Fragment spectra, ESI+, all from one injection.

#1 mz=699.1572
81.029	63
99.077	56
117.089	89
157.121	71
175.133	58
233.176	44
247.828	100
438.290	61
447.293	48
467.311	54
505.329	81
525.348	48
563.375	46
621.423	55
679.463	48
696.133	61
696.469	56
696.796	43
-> By mass alone: 157.121 C9H17O2+. Retention time: 10.5 min.

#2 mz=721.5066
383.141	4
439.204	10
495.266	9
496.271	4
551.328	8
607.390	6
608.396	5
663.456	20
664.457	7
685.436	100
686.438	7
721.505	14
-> Best ion formula, uncertain: C44H70N2O4P+. This ion alone may not settle the call. Much of the strong signal is not assigned to this ion. Retention time: 10.3 min.

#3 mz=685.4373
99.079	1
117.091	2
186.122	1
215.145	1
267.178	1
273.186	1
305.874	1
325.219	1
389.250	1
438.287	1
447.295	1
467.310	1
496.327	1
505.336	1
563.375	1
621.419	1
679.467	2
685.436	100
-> Best ion formula, uncertain: C42H63NaO4P+. This ion alone may not settle the call. Retention time: 10.3 min.

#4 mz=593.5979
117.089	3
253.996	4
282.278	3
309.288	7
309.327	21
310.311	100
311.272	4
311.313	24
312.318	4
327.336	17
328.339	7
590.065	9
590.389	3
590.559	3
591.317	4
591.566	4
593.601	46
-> Best ion formula, uncertain: C38H77N2O2+. This scan alone may not settle the call. Retention time: 10.9 min.

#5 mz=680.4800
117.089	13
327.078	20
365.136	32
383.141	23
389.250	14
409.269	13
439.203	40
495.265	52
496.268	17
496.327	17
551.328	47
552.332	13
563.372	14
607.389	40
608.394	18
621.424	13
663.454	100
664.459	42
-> Likely Tris(2,4-di-tert-butylphenyl)phosphate, CC(C)(C)c1ccc(OP(=O)(Oc2ccc(C(C)(C)C)cc2C(C)(C)C)Oc2ccc(C(C)(C)C)cc2C(C)(C)C)c(C(C)(C)C)c1 (C42H63O4P, [M+NH4]+). Class: Organic phosphoric acids and derivatives. Retention time: 10.3 min.
Peaks:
- 663.454 C42H64O4P+ loss of NH3
- 607.389 C38H56O4P+ loss of C4H11N
- 551.328 C34H48O4P+
- 495.265 C30H40O4P+
- 439.203 C26H32O4P+
Chance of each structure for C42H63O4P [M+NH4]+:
- Tris(2,4-di-tert-butylphenyl)phosphate, CC(C)(C)c1ccc(OP(=O)(Oc2ccc(C(C)(C)C)cc2C(C)(C)C)Oc2ccc(C(C)(C)C)cc2C(C)(C)C)c(C(C)(C)C)c1, p=79%
- none of these, p=21%

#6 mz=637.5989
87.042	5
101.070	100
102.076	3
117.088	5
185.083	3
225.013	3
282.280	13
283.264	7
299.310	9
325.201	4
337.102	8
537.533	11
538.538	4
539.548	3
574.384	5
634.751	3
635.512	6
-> Reads as inorganic or metal-containing ion. This scan alone may not settle the call. Retention time: 10.5 min.

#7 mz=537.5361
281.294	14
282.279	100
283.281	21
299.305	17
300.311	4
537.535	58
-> Tentatively N-[2-(hexadecanoylamino)ethyl]hexadecanamide, CCCCCCCCCCCCCCCC(=O)NCCNC(=O)CCCCCCCCCCCCCCC or a related isomer (C34H68N2O2, [M+H]+). Class: Fatty Acyls. Retention time: 10.5 min.
Peaks:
- 537.535 C34H69N2O2+ precursor
- 299.305 C18H39N2O+
- 282.279 C18H36NO+
- 281.294 C18H37N2+
Chance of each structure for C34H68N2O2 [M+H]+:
- N-[2-(hexadecanoylamino)ethyl]hexadecanamide, CCCCCCCCCCCCCCCC(=O)NCCNC(=O)CCCCCCCCCCCCCCC, p=68%
- none of these, p=32%

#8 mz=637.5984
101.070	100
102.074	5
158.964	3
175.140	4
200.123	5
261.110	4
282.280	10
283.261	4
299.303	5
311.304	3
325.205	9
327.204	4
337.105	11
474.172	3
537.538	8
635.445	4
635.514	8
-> Reads as inorganic or metal-containing ion. This scan alone may not settle the call. Retention time: 10.5 min.

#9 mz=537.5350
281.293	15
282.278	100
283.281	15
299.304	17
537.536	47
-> Tentatively N-[2-(hexadecanoylamino)ethyl]hexadecanamide, CCCCCCCCCCCCCCCC(=O)NCCNC(=O)CCCCCCCCCCCCCCC or a related isomer (C34H68N2O2, [M+H]+). Class: Fatty Acyls. Retention time: 10.4 min.
Peaks:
- 537.536 C34H69N2O2+ precursor
- 299.304 C18H39N2O+
- 282.278 C18H36NO+
- 281.293 C18H37N2+
Chance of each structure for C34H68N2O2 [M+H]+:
- N-[2-(hexadecanoylamino)ethyl]hexadecanamide, CCCCCCCCCCCCCCCC(=O)NCCNC(=O)CCCCCCCCCCCCCCC, p=67%
- none of these, p=33%

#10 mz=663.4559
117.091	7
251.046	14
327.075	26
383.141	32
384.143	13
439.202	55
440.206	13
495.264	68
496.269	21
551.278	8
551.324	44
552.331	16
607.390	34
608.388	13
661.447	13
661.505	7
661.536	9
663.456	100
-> Mass differences fit C4H8 to 607.390. By mass alone: 117.091 C6H13O2+. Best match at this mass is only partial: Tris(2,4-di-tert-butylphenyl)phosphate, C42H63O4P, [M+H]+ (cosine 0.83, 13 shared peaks). Retention time: 10.3 min.

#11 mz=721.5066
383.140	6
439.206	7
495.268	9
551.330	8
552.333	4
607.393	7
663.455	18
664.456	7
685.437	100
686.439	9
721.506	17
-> Best ion formula, uncertain: C44H70N2O4P+. This ion alone may not settle the call. Much of the strong signal is not assigned to this ion. Retention time: 10.3 min.

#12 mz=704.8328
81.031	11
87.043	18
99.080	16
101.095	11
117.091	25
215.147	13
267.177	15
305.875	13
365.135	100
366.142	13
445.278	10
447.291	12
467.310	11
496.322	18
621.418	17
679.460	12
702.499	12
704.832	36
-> By mass alone: 117.091 C6H13O2+, 101.095 C6H13O+, 99.080 C6H11O+. Retention time: 10.5 min.

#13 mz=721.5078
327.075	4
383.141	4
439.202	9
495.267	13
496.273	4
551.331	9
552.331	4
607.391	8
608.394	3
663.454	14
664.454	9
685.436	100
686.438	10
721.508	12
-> Best ion formula, uncertain: C44H70N2O4P+. This ion alone may not settle the call. Much of the strong signal is not assigned to this ion. Retention time: 10.3 min.

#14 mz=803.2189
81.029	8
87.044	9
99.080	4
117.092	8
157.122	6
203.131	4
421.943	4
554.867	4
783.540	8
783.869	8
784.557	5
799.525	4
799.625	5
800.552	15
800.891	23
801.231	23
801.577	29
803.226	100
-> By mass alone: 99.080 C6H11O+, 87.044 C4H7O2+. Retention time: 10.2 min.

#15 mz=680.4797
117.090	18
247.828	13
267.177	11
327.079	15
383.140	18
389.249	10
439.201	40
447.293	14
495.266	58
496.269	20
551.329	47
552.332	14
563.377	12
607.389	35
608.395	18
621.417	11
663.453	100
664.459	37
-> Likely Tris(2,4-di-tert-butylphenyl)phosphate, CC(C)(C)c1ccc(OP(=O)(Oc2ccc(C(C)(C)C)cc2C(C)(C)C)Oc2ccc(C(C)(C)C)cc2C(C)(C)C)c(C(C)(C)C)c1 (C42H63O4P, [M+NH4]+). Class: Organic phosphoric acids and derivatives. Retention time: 10.3 min.
Peaks:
- 663.453 C42H64O4P+ loss of NH3
- 608.395 C38H57O4P+•
- 607.389 C38H56O4P+ loss of C4H11N
- 495.266 C30H40O4P+
- 439.201 C26H32O4P+
- 383.140 C22H24O4P+
Chance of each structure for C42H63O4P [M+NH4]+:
- Tris(2,4-di-tert-butylphenyl)phosphate, CC(C)(C)c1ccc(OP(=O)(Oc2ccc(C(C)(C)C)cc2C(C)(C)C)Oc2ccc(C(C)(C)C)cc2C(C)(C)C)c(C(C)(C)C)c1, p=77%
- none of these, p=23%

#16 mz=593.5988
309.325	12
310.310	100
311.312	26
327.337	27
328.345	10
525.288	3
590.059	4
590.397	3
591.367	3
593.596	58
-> Tentatively CCCCCCCCCCCCCCCCCC(=O)NCCNC(=O)CCCCCCCCCCCCCCCCC or a related isomer (C38H76N2O2, [M+H]+). This scan alone may not settle the call. Retention time: 10.9 min.
Peaks:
- 593.596 C38H77N2O2+ precursor
- 310.310 C20H40NO+
- 309.325 C20H41N2+
Chance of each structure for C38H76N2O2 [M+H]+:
- CCCCCCCCCCCCCCCCCC(=O)NCCNC(=O)CCCCCCCCCCCCCCCCC, p=63%
- CC(C)CCCCCCCCCCCCCCC(=O)NCCNC(=O)CCCCCCCCCCCCCCC(C)C, p=4%
- none of these, p=33%

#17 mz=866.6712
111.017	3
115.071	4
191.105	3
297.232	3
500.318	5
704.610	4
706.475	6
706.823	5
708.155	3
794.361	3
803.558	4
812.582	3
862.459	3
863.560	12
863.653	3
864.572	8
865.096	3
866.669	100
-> Best ion formula, uncertain: C48H93NNaO10+. This ion alone may not settle the call. Retention time: 10.6 min.

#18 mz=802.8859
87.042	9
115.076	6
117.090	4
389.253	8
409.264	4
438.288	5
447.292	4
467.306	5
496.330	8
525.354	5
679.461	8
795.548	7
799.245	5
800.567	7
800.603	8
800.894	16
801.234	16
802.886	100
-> By mass alone: 117.090 C6H13O2+. Retention time: 10.3 min.

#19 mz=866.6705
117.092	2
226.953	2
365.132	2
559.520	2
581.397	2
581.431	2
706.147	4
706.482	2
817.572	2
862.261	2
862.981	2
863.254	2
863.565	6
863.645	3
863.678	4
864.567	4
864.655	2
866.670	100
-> Best ion formula, uncertain: C48H93NNaO10+. This ion alone may not settle the call. Retention time: 10.6 min.

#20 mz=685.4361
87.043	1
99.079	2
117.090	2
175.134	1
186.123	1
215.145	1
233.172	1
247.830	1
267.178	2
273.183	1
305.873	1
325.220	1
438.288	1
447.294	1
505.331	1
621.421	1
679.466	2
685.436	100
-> Best ion formula, uncertain: C42H63NaO4P+. This ion alone may not settle the call. Retention time: 10.3 min.

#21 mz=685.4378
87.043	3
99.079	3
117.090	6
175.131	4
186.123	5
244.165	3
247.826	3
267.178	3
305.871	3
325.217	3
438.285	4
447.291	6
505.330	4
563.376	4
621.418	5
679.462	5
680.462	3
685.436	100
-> Best ion formula, uncertain: C42H63NaO4P+. This ion alone may not settle the call. Retention time: 10.3 min.

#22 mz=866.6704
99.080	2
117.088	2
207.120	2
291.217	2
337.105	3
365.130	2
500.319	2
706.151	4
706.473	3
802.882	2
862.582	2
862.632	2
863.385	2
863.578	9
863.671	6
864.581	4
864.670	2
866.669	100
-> Best ion formula, uncertain: C48H93NNaO10+. This ion alone may not settle the call. Retention time: 10.6 min.

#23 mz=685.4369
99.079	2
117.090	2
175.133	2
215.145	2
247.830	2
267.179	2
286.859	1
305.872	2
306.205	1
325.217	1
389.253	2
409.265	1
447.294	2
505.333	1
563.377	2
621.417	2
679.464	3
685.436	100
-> Best ion formula, uncertain: C42H63NaO4P+. This ion alone may not settle the call. Retention time: 10.3 min.

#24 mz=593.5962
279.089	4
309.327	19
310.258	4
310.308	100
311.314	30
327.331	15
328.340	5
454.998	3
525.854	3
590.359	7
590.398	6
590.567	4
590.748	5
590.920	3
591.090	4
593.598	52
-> Tentatively CCCCCCCCCCCCCCCCCC(=O)NCCNC(=O)CCCCCCCCCCCCCCCCC or a related isomer (C38H76N2O2, [M+H]+). This scan alone may not settle the call. Retention time: 10.9 min.
Peaks:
- 593.598 C38H77N2O2+ precursor
- 310.308 C20H40NO+
Chance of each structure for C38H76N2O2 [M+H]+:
- CCCCCCCCCCCCCCCCCC(=O)NCCNC(=O)CCCCCCCCCCCCCCCCC, p=62%
- CC(C)CCCCCCCCCCCCCCC(=O)NCCNC(=O)CCCCCCCCCCCCCCC(C)C, p=5%
- none of these, p=33%

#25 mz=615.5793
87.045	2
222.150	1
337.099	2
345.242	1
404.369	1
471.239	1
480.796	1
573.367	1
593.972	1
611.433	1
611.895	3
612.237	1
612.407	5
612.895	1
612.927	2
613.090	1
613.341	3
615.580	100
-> Best ion formula, uncertain: C38H76N2NaO2+. This ion alone may not settle the call. Retention time: 10.8 min.

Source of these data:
Organism or sample type: Homo sapiens
Instrument: maXis
Sample metadata: material: feces
Dataset: Danone fermentation study
